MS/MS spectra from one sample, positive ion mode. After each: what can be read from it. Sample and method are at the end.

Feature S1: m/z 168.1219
m=84.9592;h=9 m=85.9626;h=2 m=89.0591;h=100 [C4H9O2+ (piece *CCOCCO)]
m=102.9696;h=3 m=105.9622;h=3 m=107.0695;h=6 [C4H11O3+ (piece *OCCOCCO)]
m=110.0958;h=2 m=112.0749;h=2 m=120.9799;h=2
m=128.9499;h=2 m=130.0853;h=1 m=130.9808;h=3
m=133.0850;h=11 [C6H13O3+ (loss of H2O + NH3)] m=144.9965;h=7 m=146.9604;h=1
m=151.0955;h=54 [C6H15O4+ (loss of NH3)]
Likely Triethylene glycol, OCCOCCOCCO (C6H14O4, [M+NH4]+). Class: Organooxygen compounds. (p = 0.80). Observed at 58 s.
Possible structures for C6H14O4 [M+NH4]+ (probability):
Triethylene glycol, OCCOCCOCCO: 0.80
something else: 0.20

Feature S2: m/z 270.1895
m=87.0436;h=48 [C4H7O2+] m=89.0592;h=10 [C4H9O2+] m=91.8651;h=4
m=103.0385;h=11 [C4H7O3+] m=107.0696;h=14 [C4H11O3+] m=112.1113;h=3
m=119.0606;h=3 m=131.0697;h=9 [C6H11O3+] m=151.0957;h=18 [C6H15O4+]
m=163.0957;h=10 m=175.0955;h=100 [C8H15O4+ (loss of C3H13NO2)] m=193.1057;h=14 [C8H17O5+ (loss of C3H11NO)]
m=220.1111;h=3 m=228.9108;h=3 m=235.1161;h=4
Likely formula C11H24O6 ([M+NH4]+, ion C11H28NO6+). (p = 0.73). Observed at 112 s.

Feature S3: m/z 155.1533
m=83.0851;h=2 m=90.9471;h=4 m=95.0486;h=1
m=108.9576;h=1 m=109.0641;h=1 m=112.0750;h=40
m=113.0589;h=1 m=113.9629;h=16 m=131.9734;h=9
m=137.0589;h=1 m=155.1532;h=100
Fragments with one fitting formula: 83.0851 C6H11+. Formula: undetermined. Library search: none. Observed at 102 s.

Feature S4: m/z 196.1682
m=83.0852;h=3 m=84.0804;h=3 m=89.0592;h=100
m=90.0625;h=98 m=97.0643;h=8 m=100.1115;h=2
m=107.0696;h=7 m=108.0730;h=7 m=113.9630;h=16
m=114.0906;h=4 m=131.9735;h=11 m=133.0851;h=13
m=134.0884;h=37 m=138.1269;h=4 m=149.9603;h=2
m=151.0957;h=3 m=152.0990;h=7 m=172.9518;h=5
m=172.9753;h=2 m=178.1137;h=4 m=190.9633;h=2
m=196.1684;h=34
Ion formula probably C12H22NO+. This spectrum alone may not be enough to confirm it. Much of the strong signal is not assigned to this ion. Observed at 86 s.

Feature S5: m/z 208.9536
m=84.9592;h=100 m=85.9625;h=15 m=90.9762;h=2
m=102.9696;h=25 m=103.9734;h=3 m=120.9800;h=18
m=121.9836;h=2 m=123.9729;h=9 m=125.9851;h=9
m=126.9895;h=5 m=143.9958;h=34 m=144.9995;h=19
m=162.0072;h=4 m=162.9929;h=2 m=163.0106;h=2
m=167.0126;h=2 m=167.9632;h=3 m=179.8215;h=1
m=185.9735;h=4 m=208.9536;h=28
Reads as inorganic or metal-containing ion. (p = 0.80). Observed at 34 s.

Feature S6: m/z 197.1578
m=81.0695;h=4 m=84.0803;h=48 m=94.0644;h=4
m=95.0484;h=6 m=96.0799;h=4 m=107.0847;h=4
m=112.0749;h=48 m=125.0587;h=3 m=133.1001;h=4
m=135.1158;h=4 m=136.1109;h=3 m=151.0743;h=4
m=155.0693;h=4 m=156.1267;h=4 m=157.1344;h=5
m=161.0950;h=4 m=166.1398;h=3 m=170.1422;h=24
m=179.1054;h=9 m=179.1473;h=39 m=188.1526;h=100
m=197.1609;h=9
Neutral losses: H2O to 179.1473. Formula: undetermined. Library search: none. Observed at 163 s.

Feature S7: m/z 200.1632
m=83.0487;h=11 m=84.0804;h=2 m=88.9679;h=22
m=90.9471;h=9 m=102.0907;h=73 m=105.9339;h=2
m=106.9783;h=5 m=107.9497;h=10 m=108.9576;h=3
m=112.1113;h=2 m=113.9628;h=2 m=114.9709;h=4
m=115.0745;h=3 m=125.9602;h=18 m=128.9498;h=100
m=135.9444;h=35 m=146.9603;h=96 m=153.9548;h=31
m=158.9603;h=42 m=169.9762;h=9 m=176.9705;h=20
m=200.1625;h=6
Ion formula probably C11H22NO2+. This spectrum alone may not be enough to confirm it. Much of the strong signal is not assigned to this ion. Observed at 120 s.

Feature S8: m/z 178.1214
m=80.0491;h=12 [C5H6N+ (loss of C6H10O)] m=91.0537;h=1 m=99.0798;h=21 [C6H11O+ (loss of C5H5N)]
m=113.9632;h=1 m=119.0484;h=2 [C8H7O+ (loss of C3H9N)] m=126.0431;h=1
m=129.9515;h=1 m=131.9731;h=1 m=146.9604;h=1
m=147.9619;h=1 m=150.1019;h=1 m=153.9551;h=1
m=154.9564;h=1 m=160.1115;h=1 m=178.1215;h=100 [C11H16NO+ (precursor)]
Tentatively 6-pyridin-1-ium-1-ylhexan-2-one, CC(=O)CCCC[n+]1ccccc1 (C11H16NO, [M]+). (p = 0.63). Observed at 80 s.
Possible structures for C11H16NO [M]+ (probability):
6-pyridin-1-ium-1-ylhexan-2-one, CC(=O)CCCC[n+]1ccccc1: 0.63
something else: 0.37

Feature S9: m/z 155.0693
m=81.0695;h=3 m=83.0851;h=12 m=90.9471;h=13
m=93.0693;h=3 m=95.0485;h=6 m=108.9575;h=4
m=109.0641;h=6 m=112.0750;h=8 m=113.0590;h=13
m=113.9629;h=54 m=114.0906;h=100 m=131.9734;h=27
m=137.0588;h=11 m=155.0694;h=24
Ion formula probably C8H11O3+. Observed at 137 s.

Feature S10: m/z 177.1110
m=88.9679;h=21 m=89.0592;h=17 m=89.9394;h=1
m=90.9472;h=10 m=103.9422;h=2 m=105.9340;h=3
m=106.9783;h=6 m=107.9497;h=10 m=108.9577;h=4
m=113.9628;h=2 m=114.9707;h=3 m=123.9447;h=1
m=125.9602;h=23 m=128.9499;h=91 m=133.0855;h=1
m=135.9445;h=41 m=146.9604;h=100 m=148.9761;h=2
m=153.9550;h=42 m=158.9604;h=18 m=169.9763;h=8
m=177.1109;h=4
Reads as inorganic or metal-containing ion. (p = 0.80). Observed at 88 s.

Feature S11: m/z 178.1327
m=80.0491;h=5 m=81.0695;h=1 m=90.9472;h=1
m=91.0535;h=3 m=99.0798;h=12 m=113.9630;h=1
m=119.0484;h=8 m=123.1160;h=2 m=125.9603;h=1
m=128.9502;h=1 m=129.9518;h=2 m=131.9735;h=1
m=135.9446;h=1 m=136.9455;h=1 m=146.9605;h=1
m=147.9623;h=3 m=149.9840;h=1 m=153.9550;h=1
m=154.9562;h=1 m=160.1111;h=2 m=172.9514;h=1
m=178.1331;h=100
Ion formula probably C10H16N3+. This spectrum alone may not be enough to confirm it. Observed at 106 s.

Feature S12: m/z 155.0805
m=90.9472;h=7 m=95.0485;h=1 m=108.9577;h=2
m=109.0642;h=1 m=112.0750;h=100 [C6H10NO+ (loss of HNCO)] m=113.0590;h=2
m=113.9630;h=28 m=131.9734;h=16 m=137.0590;h=2
m=155.0805;h=28 [C7H11N2O2+ (precursor)]
Ion formula probably C7H11N2O2+. (p = 0.87). Observed at 95 s.

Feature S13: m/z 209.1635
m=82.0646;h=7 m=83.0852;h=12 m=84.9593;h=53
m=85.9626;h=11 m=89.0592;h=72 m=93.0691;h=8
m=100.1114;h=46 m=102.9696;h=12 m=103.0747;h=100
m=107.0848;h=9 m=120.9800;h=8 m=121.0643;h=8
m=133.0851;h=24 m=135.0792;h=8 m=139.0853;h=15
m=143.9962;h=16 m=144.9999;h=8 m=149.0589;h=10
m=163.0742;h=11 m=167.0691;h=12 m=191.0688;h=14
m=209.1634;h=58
The ion is C12H21N2O+. A better scan would help confirm this. Much of the strong signal is not assigned to this ion. Observed at 157 s.

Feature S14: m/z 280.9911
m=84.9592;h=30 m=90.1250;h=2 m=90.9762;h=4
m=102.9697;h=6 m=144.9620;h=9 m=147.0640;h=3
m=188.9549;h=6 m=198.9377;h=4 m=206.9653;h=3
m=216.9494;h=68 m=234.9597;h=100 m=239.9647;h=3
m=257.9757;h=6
Reads as inorganic or metal-containing ion. (p = 0.80). Observed at 36 s.

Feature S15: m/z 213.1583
m=84.0803;h=4 m=91.0536;h=5 [C7H7+] m=93.0693;h=4
m=95.0485;h=4 m=105.0691;h=4 [C8H9+] m=107.0848;h=10 [C8H11+]
m=112.0750;h=4 [C6H10NO+] m=114.0906;h=100 [C6H12NO+ (loss of C5H9NO)] m=119.0847;h=13 [C9H11+ (loss of C2H10N2O2)]
m=121.1003;h=5 [C9H13+ (loss of C2H8N2O2)] m=131.0846;h=5 [C10H11+ (loss of CH10N2O2)] m=135.0795;h=2
m=136.1111;h=4 m=147.0793;h=6 m=149.0952;h=9 [C10H13O+ (loss of CH8N2O)]
m=154.1216;h=17 [C9H16NO+ (loss of C2H5NO)] m=165.0899;h=8 m=167.1055;h=4
m=177.0898;h=9 m=195.1000;h=10 m=196.1561;h=3
m=213.1581;h=39 [C11H21N2O2+ (precursor)]
Likely formula C11H20N2O2 ([M+H]+, ion C11H21N2O2+). (p = 0.85). Observed at 162 s.

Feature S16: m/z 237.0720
m=81.0693;h=3 [C6H9+] m=87.0436;h=7 [C4H7O2+] m=88.0388;h=2
m=107.0850;h=3 [C8H11+] m=123.0409;h=14 [C5H8NaO2+] m=133.9041;h=2
m=137.0199;h=12 [C5H6NaO3+] m=154.9414;h=3 m=172.9517;h=5
m=172.9884;h=4 m=177.0509;h=4 [C8H10NaO3+ (loss of C2H4O2)] m=177.0901;h=2
m=179.0671;h=2 [C8H12NaO3+ (loss of C2H2O2)] m=183.9109;h=2 m=190.9643;h=2
m=191.1047;h=2 m=201.9211;h=3 m=213.9207;h=11
m=213.9401;h=4 m=213.9675;h=3 m=219.0616;h=29 [C10H12NaO4+ (loss of H2O)]
m=237.0720;h=100 [C10H14NaO5+ (precursor)]
Ion formula probably C10H14NaO5+. Another ion of the same compound would help confirm this. (p = 0.82). Observed at 130 s.

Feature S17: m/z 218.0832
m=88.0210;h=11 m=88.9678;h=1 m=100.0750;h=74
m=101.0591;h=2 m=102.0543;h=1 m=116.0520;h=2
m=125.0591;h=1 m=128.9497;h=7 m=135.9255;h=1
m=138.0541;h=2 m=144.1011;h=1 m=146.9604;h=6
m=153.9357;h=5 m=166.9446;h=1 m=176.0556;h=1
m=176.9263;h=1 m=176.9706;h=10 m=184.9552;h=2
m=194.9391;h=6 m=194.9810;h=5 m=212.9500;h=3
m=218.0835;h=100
Fragments with one fitting formula: 100.0750 C5H10NO+. Candidate ion formulas, none certain: C9H16NO3S+, score 0.25. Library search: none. Observed at 62 s.

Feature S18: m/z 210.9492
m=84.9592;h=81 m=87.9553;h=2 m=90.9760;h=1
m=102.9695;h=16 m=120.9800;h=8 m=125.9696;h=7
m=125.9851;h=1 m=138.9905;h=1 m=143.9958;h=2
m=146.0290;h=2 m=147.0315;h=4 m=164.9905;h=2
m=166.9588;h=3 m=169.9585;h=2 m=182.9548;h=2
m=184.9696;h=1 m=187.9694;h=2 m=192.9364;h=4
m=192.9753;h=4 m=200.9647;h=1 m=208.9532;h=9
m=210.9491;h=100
Reads as inorganic or metal-containing ion. (p = 0.80). Observed at 33 s.

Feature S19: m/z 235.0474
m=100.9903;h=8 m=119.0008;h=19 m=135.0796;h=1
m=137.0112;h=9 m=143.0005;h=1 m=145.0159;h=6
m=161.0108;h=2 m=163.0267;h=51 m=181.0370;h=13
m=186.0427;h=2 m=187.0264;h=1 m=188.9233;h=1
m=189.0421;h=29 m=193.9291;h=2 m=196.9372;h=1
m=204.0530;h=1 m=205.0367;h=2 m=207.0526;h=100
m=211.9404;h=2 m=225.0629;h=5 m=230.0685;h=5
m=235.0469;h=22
Reads as metal adduct ion. (p = 0.90). Observed at 59 s.

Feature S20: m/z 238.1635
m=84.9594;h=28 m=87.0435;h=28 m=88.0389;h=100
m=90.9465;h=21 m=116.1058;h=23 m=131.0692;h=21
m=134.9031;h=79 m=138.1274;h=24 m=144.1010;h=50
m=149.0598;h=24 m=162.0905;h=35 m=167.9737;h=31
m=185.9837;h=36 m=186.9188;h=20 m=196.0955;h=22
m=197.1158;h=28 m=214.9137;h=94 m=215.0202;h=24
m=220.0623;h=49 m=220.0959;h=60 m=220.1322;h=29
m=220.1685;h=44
The ion is C10H24NO5+. Another ion of the same compound would help confirm this. Observed at 126 s.

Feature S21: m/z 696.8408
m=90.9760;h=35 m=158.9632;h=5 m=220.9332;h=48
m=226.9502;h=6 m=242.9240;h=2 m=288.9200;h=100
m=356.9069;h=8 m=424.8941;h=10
Reads as inorganic or metal-containing ion. (p = 0.80). Observed at 37 s.

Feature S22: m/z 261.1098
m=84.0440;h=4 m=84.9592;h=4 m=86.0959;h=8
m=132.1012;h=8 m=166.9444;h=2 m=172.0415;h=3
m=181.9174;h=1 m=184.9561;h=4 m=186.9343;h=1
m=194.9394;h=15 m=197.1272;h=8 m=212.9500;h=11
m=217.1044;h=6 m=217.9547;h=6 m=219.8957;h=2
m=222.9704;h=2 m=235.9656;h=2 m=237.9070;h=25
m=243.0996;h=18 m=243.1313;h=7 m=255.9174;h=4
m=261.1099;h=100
Neutral losses: H2O to 243.0996. Fragments with one fitting formula: 132.1012 C6H14NO2+, 86.0959 C5H12N+, 84.0440 C4H6NO+. Formula: undetermined. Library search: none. Observed at 72 s.

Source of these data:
Source given for the study: environmental samples
Mass spectrometer: Q Exactive
Setting: BEAST 2018 mesocosm experiment
Material: sea spray aerosol
Bloom: 1
Dataset: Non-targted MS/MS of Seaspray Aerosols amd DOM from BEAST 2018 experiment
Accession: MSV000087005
